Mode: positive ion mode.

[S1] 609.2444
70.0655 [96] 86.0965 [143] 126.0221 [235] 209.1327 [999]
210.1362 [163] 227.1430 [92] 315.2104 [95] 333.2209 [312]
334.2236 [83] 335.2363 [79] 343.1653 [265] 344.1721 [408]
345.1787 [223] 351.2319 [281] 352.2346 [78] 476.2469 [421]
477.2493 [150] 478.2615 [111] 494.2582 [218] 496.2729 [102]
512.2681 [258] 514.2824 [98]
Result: Small ions: 86.0965 C5H12N+, 70.0655 C4H8N+. Retention time: 3.0 min.

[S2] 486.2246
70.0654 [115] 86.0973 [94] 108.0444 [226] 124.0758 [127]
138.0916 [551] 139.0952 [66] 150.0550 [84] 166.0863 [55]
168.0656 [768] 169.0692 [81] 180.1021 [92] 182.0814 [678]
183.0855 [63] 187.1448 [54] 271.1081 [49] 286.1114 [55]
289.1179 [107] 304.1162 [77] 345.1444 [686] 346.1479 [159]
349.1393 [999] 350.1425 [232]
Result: Small ions: 138.0916 C8H12NO+, 86.0973 C5H12N+, 70.0654 C4H8N+. Retention time: 3.1 min.

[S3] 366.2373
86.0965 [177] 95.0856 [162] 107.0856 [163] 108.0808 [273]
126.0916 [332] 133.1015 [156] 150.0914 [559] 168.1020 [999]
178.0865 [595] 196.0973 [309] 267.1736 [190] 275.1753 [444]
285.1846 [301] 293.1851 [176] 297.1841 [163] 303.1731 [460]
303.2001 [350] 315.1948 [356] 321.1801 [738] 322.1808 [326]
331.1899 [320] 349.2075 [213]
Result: Reads as calcium adduct ion (CaC15H38N2O5+). Retention time: 3.2 min.

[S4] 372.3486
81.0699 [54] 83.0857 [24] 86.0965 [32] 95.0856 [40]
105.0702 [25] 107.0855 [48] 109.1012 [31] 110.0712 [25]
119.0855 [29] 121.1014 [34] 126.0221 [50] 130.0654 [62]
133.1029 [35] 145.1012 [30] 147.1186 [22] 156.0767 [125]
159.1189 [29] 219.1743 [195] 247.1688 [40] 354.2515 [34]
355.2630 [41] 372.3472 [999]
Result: Best ion formula, uncertain: C22H46NO3+. A better scan would help confirm this. Retention time: 3.3 min.

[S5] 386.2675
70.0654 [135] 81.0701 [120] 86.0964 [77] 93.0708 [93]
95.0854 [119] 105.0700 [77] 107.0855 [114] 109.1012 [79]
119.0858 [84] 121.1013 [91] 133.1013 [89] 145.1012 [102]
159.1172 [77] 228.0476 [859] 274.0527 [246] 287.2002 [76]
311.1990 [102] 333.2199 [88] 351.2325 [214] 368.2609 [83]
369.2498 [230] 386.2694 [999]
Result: Best ion formula, uncertain: C24H36NO3+. A better scan would help confirm this. Retention time: 3.4 min.

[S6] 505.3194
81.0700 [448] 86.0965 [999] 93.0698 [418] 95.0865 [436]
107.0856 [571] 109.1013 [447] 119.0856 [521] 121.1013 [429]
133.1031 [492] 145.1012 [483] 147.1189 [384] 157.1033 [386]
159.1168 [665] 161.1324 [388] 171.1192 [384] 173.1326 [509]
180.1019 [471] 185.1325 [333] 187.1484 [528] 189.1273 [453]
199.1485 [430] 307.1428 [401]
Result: Small ions: 173.1326 C13H17+, 161.1324 C12H17+, 159.1168 C12H15+, 145.1012 C11H13+, 121.1013 C9H13+, 119.0856 C9H11+, 109.1013 C8H13+, 107.0856 C8H11+, 95.0865 C7H11+, 93.0698 C7H9+, 86.0965 C5H12N+, 81.0700 C6H9+. Possible markers: 86.0965 (leucine or isoleucine immonium). Retention time: 3.4 min.

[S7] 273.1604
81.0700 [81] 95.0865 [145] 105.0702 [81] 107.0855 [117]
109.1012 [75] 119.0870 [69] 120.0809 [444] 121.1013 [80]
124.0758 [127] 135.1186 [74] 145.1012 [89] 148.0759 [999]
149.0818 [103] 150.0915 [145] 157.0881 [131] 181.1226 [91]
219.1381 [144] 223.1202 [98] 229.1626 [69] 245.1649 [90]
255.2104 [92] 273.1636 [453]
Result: Small ions: 145.1012 C11H13+, 121.1013 C9H13+, 120.0809 C8H10N+, 109.1012 C8H13+, 107.0855 C8H11+, 105.0702 C8H9+, 95.0865 C7H11+, 81.0700 C6H9+. Possible markers: 120.0809 (phenylalanine immonium). Candidate ion formulas, none certain: C16H21N2O2+ (80% of fragment height). Retention time: 3.5 min.

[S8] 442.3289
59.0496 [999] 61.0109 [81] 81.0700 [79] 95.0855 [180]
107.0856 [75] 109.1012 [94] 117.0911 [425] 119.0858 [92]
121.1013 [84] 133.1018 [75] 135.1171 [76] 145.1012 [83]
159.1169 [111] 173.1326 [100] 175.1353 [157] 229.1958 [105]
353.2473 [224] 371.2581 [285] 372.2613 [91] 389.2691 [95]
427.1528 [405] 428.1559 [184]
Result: Small ions: 173.1326 C13H17+, 159.1169 C12H15+, 145.1012 C11H13+, 135.1171 C10H15+, 133.1018 C10H13+, 121.1013 C9H13+, 119.0858 C9H11+, 109.1012 C8H13+, 107.0856 C8H11+, 95.0855 C7H11+, 81.0700 C6H9+, 59.0496 C3H7O+. Retention time: 3.7 min.

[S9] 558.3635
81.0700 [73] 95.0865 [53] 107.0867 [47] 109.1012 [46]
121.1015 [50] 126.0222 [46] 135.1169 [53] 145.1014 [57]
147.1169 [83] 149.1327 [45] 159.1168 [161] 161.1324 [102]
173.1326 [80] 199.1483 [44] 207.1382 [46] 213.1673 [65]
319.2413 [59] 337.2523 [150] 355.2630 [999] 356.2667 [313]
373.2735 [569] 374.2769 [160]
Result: Likely formula C29H48O9 ([M+NH4]+, ion C29H52NO9+). Some main peaks are unassigned, so the spectrum may be mixed. Retention time: 3.8 min.

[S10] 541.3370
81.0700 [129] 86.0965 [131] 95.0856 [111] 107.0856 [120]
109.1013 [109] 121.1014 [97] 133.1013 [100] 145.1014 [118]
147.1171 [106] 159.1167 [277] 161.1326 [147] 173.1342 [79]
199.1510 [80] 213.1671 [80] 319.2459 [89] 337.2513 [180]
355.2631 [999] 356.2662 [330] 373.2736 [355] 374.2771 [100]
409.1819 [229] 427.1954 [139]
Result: Small ions: 161.1326 C12H17+, 159.1167 C12H15+, 147.1171 C11H15+, 145.1014 C11H13+, 133.1013 C10H13+, 121.1014 C9H13+, 109.1013 C8H13+, 107.0856 C8H11+, 95.0856 C7H11+, 86.0965 C5H12N+, 81.0700 C6H9+. Retention time: 3.8 min.

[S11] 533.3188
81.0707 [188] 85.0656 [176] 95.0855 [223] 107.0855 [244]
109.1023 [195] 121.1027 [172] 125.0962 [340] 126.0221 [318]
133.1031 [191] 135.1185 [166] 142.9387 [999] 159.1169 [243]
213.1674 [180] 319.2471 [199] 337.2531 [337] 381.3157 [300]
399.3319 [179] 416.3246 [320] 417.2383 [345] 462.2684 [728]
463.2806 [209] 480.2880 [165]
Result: Small ions: 159.1169 C12H15+, 107.0855 C8H11+, 95.0855 C7H11+, 85.0656 C5H9O+, 81.0707 C6H9+. Retention time: 3.8 min.

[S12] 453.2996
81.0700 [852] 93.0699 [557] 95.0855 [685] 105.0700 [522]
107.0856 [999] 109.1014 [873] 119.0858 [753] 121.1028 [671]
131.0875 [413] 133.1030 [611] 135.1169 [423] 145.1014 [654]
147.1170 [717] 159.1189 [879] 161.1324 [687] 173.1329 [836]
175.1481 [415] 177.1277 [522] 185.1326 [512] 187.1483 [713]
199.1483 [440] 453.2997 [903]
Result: Best ion formula, uncertain: C29H41O4+. Retention time: 4.2 min.
Assigned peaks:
  453.2997 precursor
  199.1483 C15H19+
  187.1483 C14H19+
  185.1326 C14H17+
  177.1277 C12H17O+
  175.1481 C13H19+
  173.1329 C13H17+
  161.1324 C12H17+
  147.1170 C11H15+
  145.1014 C11H13+
  135.1169 C10H15+
  119.0858 C9H11+
  109.1014 C8H13+
  107.0856 C8H11+
  105.0700 C8H9+
  95.0855 C7H11+
  93.0699 C7H9+
  81.0700 C6H9+

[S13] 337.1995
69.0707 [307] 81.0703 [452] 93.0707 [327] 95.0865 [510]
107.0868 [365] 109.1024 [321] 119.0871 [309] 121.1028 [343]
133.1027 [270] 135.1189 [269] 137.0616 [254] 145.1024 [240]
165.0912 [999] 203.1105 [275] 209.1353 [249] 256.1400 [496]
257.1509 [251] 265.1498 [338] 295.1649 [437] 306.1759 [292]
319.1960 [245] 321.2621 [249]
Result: Composition C19H29O5+; not identified further. A better scan would help confirm this. Some main peaks are unassigned, so the spectrum may be mixed. Retention time: 4.4 min.

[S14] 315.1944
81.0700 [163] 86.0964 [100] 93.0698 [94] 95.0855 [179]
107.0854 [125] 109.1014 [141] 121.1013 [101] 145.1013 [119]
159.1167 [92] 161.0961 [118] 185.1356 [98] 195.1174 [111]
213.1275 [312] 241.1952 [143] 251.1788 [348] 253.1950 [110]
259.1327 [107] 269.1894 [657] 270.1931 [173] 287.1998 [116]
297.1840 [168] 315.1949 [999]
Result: Precursor loses H2O to 297.1840, CH2O2 to 269.1894, CH2O2 + H2O to 251.1788, C2H2O3 to 241.1952. Small ions: 159.1167 C12H15+, 145.1013 C11H13+, 121.1013 C9H13+, 109.1014 C8H13+, 107.0854 C8H11+, 95.0855 C7H11+, 93.0698 C7H9+, 86.0964 C5H12N+, 81.0700 C6H9+. Possible markers: 86.0964 (leucine or isoleucine immonium). Retention time: 4.5 min.

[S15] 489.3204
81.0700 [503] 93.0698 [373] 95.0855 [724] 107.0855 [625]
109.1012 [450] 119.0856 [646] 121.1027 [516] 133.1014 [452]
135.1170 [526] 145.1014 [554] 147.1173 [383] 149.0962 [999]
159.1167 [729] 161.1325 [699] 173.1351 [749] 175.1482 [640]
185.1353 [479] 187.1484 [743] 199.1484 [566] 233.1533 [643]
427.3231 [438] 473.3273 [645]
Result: Likely formula C29H44O6 ([M+H]+, ion C29H45O6+). Retention time: 4.6 min.
Ranked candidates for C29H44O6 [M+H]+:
  CC1(C)CCC2(C(=O)O)CCC3=C(CCC4C3(C)CCC3C4(C)CC(O)C(O)C3(C)C(=O)O)C2C1, p=13%
  not listed, p=87%
Assigned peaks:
  427.3231 C28H43O3+ (loss of CH2O3)
  233.1533 C15H21O2+
  199.1484 C15H19+
  187.1484 C14H19+
  175.1482 C13H19+
  161.1325 C12H17+
  159.1167 C12H15+
  149.0962 C10H13O+
  147.1173 C11H15+
  145.1014 C11H13+
  135.1170 C10H15+
  133.1014 C10H13+
  119.0856 C9H11+
  109.1012 C8H13+
  107.0855 C8H11+
  95.0855 C7H11+
  93.0698 C7H9+
  81.0700 C6H9+

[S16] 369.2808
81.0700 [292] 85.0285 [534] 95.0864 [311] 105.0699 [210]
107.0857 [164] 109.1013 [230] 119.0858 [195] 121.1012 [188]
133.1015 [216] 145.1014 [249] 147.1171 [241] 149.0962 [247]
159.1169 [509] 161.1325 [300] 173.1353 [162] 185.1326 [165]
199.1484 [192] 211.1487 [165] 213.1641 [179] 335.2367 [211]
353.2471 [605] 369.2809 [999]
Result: Best ion formula, uncertain: C25H37O2+. A better scan would help confirm this. Retention time: 4.7 min.
Assigned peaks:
  369.2809 precursor
  353.2471 C24H33O2+ (loss of CH4)
  335.2367 C24H31O+ (loss of CH6O)
  213.1641 C16H21+
  211.1487 C16H19+
  199.1484 C15H19+
  185.1326 C14H17+
  161.1325 C12H17+
  159.1169 C12H15+
  149.0962 C10H13O+
  147.1171 C11H15+
  145.1014 C11H13+
  133.1015 C10H13+
  121.1012 C9H13+
  119.0858 C9H11+
  109.1013 C8H13+
  107.0857 C8H11+
  105.0699 C8H9+
  95.0864 C7H11+
  85.0285 C4H5O2+
  81.0700 C6H9+

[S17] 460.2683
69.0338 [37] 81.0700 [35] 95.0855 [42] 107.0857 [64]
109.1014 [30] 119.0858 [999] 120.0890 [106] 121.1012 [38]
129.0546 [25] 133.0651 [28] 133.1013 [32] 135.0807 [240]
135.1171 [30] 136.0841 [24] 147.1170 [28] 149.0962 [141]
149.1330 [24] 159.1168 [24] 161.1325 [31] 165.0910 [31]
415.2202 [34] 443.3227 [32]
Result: Small ions: 135.0807 C9H11O+, 119.0858 C9H11+, 107.0857 C8H11+. Candidate ion formulas, none certain: C26H38NO6+ (87% of fragment height). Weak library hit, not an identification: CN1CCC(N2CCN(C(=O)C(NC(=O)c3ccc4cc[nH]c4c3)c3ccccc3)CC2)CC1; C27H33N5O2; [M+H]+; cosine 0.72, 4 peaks. Retention time: 5.1 min.

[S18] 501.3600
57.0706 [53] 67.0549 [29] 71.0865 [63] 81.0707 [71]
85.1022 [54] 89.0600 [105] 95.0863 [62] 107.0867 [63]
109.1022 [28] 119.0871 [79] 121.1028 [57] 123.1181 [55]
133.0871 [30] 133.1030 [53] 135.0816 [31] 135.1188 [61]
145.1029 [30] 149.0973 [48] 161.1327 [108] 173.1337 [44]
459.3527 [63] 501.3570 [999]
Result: Best ion formula, uncertain: C31H49O5+. A better scan would help confirm this. Retention time: 5.2 min.

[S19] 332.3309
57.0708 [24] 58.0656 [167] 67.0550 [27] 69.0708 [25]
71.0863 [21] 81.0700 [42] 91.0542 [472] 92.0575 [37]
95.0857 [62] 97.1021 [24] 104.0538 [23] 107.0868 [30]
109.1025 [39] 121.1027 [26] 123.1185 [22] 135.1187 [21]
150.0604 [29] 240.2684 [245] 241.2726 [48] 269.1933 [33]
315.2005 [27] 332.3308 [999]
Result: [M]+ of C23H42N; probably Benzyl-dimethyl-tetradecylammonium, CCCCCCCCCCCCCC[N+](C)(C)Cc1ccccc1 or a near isomer. Likely class: Benzene and substituted derivatives. Retention time: 5.3 min.
Ranked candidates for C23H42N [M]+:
  Benzyl-dimethyl-tetradecylammonium, CCCCCCCCCCCCCC[N+](C)(C)Cc1ccccc1, p=89%
  not listed, p=11%
Assigned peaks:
  332.3308 precursor
  240.2684 C16H34N+ (loss of C7H8)
  97.1021 C7H13+
  95.0857 C7H11+
  91.0542 C7H7+
  81.0700 C6H9+
  71.0863 C5H11+
  69.0708 C5H9+
  67.0550 C5H7+
  58.0656 C3H8N+
  57.0708 C4H9+

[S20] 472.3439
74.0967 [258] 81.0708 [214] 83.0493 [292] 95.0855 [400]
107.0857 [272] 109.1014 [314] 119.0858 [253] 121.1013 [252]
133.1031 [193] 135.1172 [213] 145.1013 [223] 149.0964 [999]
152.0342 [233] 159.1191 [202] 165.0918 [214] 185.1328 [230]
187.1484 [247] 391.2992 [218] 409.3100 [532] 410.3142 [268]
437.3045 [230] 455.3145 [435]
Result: Best ion formula, uncertain: C29H46NO4+. This ion alone may not settle the call. Retention time: 5.3 min.
Assigned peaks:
  455.3145 C29H43O4+ (loss of NH3)
  437.3045 C29H41O3+ (loss of H2O + NH3)
  409.3100 C28H41O2+ (loss of CH5NO2)
  391.2992 C28H39O+ (loss of CH7NO3)
  187.1484 C14H19+
  185.1328 C14H17+
  165.0918 C10H13O2+
  152.0342 C7H6NO3+
  149.0964 C10H13O+
  145.1013 C11H13+
  135.1172 C10H15+
  121.1013 C9H13+
  119.0858 C9H11+
  109.1014 C8H13+
  107.0857 C8H11+
  95.0855 C7H11+
  83.0493 C5H7O+
  81.0708 C6H9+

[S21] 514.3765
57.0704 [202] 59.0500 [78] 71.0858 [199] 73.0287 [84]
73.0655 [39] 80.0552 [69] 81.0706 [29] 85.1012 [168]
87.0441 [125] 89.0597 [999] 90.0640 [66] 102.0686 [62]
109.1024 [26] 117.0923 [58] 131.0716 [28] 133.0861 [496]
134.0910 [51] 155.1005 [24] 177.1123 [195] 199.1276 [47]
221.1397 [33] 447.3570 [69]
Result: Small ions: 89.0597 C4H9O2+, 87.0441 C4H7O2+, 85.1012 C6H13+, 73.0287 C3H5O2+, 71.0858 C5H11+, 59.0500 C3H7O+, 57.0704 C4H9+. Possible markers: 89.0597 (polyethylene glycol unit). Candidate ion formulas, none certain: C28H52NO7+ (76% of fragment height). Retention time: 5.5 min.

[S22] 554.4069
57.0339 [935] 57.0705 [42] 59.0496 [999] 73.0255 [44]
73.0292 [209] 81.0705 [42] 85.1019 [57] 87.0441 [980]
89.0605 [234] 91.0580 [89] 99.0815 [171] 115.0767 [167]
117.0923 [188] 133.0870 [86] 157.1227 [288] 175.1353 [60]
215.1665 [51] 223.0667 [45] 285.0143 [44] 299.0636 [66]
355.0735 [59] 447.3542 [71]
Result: Small ions: 157.1227 C9H17O2+, 89.0605 C4H9O2+, 87.0441 C4H7O2+, 85.1019 C6H13+, 73.0292 C3H5O2+, 59.0496 C3H7O+, 57.0339 C3H5O+. Possible markers: 89.0605 (polyethylene glycol unit). Retention time: 6.0 min.

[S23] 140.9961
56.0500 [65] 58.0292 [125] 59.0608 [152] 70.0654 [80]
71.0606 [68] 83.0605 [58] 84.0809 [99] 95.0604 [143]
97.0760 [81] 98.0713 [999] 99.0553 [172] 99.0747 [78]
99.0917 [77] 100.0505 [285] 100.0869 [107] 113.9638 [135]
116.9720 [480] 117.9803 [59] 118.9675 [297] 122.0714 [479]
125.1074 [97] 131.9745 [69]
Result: No annotation. Retention time: 7.7 min.

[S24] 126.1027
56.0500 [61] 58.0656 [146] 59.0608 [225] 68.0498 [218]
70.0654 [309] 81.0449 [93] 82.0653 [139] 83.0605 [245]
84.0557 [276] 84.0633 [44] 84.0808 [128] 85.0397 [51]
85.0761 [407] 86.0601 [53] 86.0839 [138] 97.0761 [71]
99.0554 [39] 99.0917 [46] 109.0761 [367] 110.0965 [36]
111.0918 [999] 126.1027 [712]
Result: Composition C6H12N3+; not identified further. Retention time: 7.7 min.
Assigned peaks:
  126.1027 precursor
  109.0761 C6H9N2+ (loss of NH3)
  99.0917 C5H11N2+ (loss of HCN)
  97.0761 C5H9N2+ (loss of CH3N)
  85.0761 C4H9N2+ (loss of C2H3N)
  84.0808 C5H10N+ (loss of CH2N2)
  84.0557 C3H6N3+ (loss of C3H6)
  83.0605 C4H7N2+ (loss of C2H5N)
  82.0653 C5H8N+ (loss of CH4N2)
  81.0449 C4H5N2+ (loss of C2H7N)
  70.0654 C4H8N+ (loss of C2H4N2)
  68.0498 C4H6N+ (loss of C2H6N2)
  59.0608 C2H7N2+ (loss of C4H5N)
  58.0656 C3H8N+ (loss of C3H4N2)
  56.0500 C3H6N+ (loss of C3H6N2)

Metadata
Sample origin: Mus musculus
Mass spectrometer: Q-Exactive
Preparation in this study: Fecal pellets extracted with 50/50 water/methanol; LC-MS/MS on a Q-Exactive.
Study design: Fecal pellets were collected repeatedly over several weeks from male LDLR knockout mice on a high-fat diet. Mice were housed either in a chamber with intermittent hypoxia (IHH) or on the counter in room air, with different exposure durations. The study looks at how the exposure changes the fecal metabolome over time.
Extract: 50/50 water/methanol
Medium: high-fat diet
Material: feces
Cage: 11
Treatment: room air control
Latitude and longitude as deposited: 32.84 N, 117.26 W
Time: collection 2
Dose: 4 weeks
Setting: On counter
Genotype: LDLR knockout
Study: Mouse Fecal Metabolites
